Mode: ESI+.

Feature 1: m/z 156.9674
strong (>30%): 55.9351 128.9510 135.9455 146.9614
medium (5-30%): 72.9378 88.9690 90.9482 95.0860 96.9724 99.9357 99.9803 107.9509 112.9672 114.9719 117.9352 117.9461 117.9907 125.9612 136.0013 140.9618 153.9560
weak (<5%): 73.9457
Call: Reads as inorganic or metal-containing ion. Estimated probability 0.80. RT 159 s.

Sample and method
Species: Gossypium
Mass spectrometer: Q Exactive
Preparation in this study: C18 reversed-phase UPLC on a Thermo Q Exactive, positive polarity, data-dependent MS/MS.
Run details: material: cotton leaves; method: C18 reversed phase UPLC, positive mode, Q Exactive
Dataset: Massive Cotton pos gutcontent faeces
